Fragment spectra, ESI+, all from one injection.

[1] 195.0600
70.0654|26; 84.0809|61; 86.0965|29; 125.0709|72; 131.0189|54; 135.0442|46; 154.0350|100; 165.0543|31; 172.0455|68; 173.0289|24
By mass alone: 125.0709 C6H9N2O+, 70.0654 C4H8N+. No formula scored well. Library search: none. Elutes at 0.4 min.

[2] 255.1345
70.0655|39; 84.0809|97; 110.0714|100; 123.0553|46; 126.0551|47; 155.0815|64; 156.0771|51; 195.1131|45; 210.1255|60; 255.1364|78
Losses from the precursor: C2H4O2 to 195.1131. By mass alone: 155.0815 C7H11N2O2+, 126.0551 C6H8NO2+, 123.0553 C6H7N2O+, 110.0714 C5H8N3+, 84.0809 C5H10N+, 70.0655 C4H8N+. No formula scored well. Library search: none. Elutes at 0.4 min.

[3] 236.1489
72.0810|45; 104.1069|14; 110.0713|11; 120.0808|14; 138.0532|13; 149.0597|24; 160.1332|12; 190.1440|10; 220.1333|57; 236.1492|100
Ion formula probably C10H22NO5+. The call may need more than this one scan. Elutes at 0.3 min.
Ranked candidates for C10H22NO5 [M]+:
C[N+](C)(C)CCOC1OCC(O)C(O)C1O (in silico): 0.05
C[N+](C)(C)CCOC1OC(CO)C(O)C1O (in silico): 0.05
other: 0.90
Fragment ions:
72.0810: C4H10N+ (C6H12O5 lost)
104.1069: C5H14NO+ (C5H8O4 lost)
120.0808: C8H10N+ (C2H12O5 lost)
160.1332: C8H18NO2+ (C2H4O3 lost)
190.1440: C9H20NO3+ (CH2O2 lost)
236.1492: precursor

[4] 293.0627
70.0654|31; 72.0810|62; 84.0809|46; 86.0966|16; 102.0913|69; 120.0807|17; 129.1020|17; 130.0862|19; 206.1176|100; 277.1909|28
By mass alone: 130.0862 C6H12NO2+, 129.1020 C6H13N2O+, 102.0913 C5H12NO+, 86.0966 C5H12N+, 84.0809 C5H10N+, 72.0810 C4H10N+, 70.0654 C4H8N+. No formula scored well. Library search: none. Elutes at 0.3 min.

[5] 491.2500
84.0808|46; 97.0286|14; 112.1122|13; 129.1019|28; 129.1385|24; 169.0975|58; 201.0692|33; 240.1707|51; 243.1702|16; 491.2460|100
By mass alone: 169.0975 C8H13N2O2+, 129.1385 C7H17N2+, 129.1019 C6H13N2O+, 112.1122 C7H14N+, 97.0286 C5H5O2+, 84.0808 C5H10N+. No formula scored well. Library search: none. Elutes at 0.4 min.

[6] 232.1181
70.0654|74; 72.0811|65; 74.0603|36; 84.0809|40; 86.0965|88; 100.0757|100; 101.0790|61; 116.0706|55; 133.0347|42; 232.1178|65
Ion formula probably C10H18NO5+. Elutes at 0.4 min.
Fragment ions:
70.0654: C4H8N+ (C6H10O5 lost)
72.0811: C4H10N+ (C6H8O5 lost)
74.0603: C3H8NO+ (C7H10O4 lost)
84.0809: C5H10N+ (C5H8O5 lost)
86.0965: C5H12N+ (C5H6O5 lost)
100.0757: C5H10NO+ (C5H8O4 lost)
116.0706: C5H10NO2+ (C5H8O3 lost)
232.1178: precursor

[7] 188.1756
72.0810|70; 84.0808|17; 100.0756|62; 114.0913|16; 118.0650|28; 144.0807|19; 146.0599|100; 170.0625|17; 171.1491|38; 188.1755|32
The ion is C9H22N3O+. Elutes at 0.3 min.
Fragment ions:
72.0810: C4H10N+ (C5H12N2O lost)
84.0808: C5H10N+ (C4H12N2O lost)
100.0756: C5H10NO+ (C4H12N2 lost)
114.0913: C6H12NO+ (C3H10N2 lost)
171.1491: C9H19N2O+ (NH3 lost)
188.1755: precursor

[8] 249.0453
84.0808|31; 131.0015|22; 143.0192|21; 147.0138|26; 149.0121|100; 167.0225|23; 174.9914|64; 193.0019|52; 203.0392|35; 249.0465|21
Losses from the precursor: CH2O2 to 203.0392. No formula scored well. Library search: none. Elutes at 0.4 min.

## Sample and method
Organism or sample type: Homo sapiens
MS platform: Q Exactive
Preparation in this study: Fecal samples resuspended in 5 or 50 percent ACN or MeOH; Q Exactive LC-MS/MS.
Extract: 50% acetonitrile
Material: feces
Data set: Fecal characterization test dataset
